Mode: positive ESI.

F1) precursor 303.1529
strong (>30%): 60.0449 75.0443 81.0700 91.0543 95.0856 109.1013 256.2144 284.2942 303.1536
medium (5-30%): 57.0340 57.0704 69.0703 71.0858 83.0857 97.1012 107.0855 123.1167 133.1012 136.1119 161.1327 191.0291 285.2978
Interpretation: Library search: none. No formula scored well. By mass alone: 161.1327 C12H17+, 136.1119 C9H14N+, 133.1012 C10H13+, 123.1167 C9H15+, 109.1013 C8H13+, 107.0855 C8H11+, 97.1012 C7H13+, 95.0856 C7H11+, 91.0543 C7H7+, 83.0857 C6H11+, 81.0700 C6H9+, 75.0443 C3H7O2+, 71.0858 C5H11+, 69.0703 C5H9+, 60.0449 C2H6NO+, 57.0704 C4H9+, 57.0340 C3H5O+. Often a marker: 91.0543 (benzyl or tropylium); isomers are possible. Elutes at 5.1 min.

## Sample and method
Sample origin: Rattus norvegicus
Instrument: Q Exactive
Material: feces
Study: ONR RatStudy
